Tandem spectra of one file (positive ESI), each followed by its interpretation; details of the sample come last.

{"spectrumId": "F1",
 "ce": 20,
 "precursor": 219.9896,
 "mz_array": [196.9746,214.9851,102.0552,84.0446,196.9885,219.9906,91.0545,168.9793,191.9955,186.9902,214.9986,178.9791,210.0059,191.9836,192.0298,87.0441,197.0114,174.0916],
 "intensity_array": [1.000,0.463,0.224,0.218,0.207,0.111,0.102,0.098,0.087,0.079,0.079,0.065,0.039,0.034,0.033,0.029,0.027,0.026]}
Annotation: Reads as inorganic or metal-containing ion.

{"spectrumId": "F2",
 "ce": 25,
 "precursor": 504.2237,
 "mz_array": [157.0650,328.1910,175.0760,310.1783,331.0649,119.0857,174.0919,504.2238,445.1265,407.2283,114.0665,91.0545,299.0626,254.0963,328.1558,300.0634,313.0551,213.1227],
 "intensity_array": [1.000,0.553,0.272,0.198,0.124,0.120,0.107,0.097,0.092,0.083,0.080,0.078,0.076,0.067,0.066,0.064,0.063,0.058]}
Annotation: Mass differences fit C6H8O6 to 328.1910. By mass alone: 119.0857 C9H11+, 114.0665 C4H8N3O+, 91.0545 C7H7+. No formula scored well. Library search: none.

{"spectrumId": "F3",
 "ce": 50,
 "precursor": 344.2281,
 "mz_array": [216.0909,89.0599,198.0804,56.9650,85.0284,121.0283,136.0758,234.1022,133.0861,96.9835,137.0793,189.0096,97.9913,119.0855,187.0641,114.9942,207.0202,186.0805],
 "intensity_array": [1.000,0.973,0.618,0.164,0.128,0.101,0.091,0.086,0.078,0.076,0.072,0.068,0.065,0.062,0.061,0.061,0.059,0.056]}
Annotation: Peaks explained: 133.0861 C6H13O3+, 121.0283 C7H5O2+, 89.0599 C4H9O2+, 85.0284 C4H5O2+. Best ion formula, uncertain: C14H34NO8+. Some main peaks are unassigned, so the spectrum may be mixed.

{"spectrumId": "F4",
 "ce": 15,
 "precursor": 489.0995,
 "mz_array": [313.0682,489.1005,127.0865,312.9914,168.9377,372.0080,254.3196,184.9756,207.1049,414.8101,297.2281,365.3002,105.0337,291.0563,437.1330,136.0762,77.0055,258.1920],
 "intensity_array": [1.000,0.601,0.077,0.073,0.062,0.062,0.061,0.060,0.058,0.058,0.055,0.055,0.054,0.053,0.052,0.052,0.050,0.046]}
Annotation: Mass differences fit C6H8O6 to 313.0682. By mass alone: 136.0762 C8H10NO+, 127.0865 C6H11N2O+. No formula scored well. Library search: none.

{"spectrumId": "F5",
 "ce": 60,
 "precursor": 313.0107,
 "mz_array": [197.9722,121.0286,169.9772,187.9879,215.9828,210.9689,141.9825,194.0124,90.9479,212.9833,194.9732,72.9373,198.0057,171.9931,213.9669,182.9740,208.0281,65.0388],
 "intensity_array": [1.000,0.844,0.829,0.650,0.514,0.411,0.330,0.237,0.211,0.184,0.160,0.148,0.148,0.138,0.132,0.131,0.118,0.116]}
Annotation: Reads as inorganic or metal-containing ion.

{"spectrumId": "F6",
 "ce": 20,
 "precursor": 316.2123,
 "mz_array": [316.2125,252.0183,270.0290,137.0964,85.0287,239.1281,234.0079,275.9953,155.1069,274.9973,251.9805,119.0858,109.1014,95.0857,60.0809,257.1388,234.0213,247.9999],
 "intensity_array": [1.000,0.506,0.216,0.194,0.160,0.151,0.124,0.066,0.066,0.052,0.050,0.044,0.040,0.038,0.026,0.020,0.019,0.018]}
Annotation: Ion formula C16H30NO5+; adduct and structure open. This scan alone may not settle the call.

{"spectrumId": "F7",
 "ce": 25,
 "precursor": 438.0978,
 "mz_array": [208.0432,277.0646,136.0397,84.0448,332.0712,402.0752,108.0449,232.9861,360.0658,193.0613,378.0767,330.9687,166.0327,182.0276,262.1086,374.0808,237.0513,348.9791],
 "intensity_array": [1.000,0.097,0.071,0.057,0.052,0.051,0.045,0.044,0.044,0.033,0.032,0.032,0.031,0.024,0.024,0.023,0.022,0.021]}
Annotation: By mass alone: 84.0448 C4H6NO+. Tentative formulas, best first: C18H20N3O8S+ (90% of fragment height). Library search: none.

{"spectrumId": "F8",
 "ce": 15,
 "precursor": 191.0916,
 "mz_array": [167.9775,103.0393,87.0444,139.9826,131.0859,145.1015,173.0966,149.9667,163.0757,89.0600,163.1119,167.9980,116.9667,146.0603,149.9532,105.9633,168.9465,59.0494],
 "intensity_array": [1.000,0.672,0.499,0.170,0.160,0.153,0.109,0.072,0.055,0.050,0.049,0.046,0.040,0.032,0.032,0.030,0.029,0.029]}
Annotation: Best ion formula, uncertain: C8H15O5+. This spectrum alone may not be enough to confirm it.

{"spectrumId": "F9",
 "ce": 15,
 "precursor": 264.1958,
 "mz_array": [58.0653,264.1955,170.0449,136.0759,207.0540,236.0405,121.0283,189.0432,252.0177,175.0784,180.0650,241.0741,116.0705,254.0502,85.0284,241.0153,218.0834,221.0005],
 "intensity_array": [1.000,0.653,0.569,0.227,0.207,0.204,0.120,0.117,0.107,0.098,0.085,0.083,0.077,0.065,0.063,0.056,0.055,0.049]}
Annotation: Assigned ions: 136.0759 C8H10NO+, 121.0283 C7H5O2+, 116.0705 C5H10NO2+, 85.0284 C4H5O2+, 58.0653 C3H8N+. C16H26NO2+; most likely C16H25NO2 as [M+H]+. No structure assigned.

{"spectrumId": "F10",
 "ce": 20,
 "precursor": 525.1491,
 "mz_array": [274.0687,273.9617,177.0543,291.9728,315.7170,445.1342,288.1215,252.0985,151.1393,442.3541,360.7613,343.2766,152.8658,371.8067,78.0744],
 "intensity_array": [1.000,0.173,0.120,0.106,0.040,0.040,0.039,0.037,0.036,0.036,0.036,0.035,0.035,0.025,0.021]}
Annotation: Best ion formula, uncertain: C24H26N2NaO10+. Likely class: Carboxylic acids and derivatives. This ion alone may not settle the call.

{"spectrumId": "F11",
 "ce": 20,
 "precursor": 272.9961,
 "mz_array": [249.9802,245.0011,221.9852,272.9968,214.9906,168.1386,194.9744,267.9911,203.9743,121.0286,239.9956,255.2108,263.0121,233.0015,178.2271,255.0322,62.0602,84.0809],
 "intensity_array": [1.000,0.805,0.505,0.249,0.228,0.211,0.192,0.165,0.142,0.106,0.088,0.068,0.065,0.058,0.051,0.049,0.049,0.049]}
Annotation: Mass differences fit CO to 245.0011. No formula scored well. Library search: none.

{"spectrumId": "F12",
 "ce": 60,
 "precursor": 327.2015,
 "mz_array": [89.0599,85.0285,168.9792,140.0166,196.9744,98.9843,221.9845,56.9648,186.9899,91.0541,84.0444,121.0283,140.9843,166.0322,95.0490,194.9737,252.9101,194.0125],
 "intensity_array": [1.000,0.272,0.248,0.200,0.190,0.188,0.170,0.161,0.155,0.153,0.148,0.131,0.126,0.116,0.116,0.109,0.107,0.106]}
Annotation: Fragment formulas: 91.0541 C7H7+, 89.0599 C4H9O2+, 85.0285 C4H5O2+. Tentatively heptaethylene glycol, OCCOCCOCCOCCOCCOCCOCCO (C14H30O8, [M+H]+). Some main peaks are unassigned, so the spectrum may be mixed.

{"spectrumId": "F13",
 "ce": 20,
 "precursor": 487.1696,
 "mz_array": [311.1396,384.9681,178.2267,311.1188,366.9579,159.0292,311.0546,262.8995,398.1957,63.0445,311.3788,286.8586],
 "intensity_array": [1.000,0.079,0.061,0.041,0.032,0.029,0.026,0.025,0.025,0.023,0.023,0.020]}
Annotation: Tentative formulas, best first: C22H28N2NaO9+ (49% of fragment height). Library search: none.

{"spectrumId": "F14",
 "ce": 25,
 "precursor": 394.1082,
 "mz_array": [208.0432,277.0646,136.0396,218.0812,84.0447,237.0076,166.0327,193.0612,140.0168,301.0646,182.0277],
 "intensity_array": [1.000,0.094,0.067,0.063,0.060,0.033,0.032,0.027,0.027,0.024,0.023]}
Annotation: Fragments: 277.0646 C13H13N2O3S+, 208.0432 C10H10NO2S+, 136.0396 C7H6NO2+. C17H20N3O6S+; most likely C17H19N3O6S as [M+H]+. No structure assigned. Likely class: Carboxylic acids and derivatives.

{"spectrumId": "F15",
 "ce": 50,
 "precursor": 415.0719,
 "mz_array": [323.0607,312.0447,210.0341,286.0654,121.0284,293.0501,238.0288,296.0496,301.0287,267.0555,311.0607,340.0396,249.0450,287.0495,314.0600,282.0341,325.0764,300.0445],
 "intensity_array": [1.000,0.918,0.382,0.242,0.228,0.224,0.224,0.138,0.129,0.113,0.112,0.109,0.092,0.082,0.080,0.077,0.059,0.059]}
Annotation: Reads as metal adduct ion.

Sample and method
Source given for the study: Homo sapiens
Dataset: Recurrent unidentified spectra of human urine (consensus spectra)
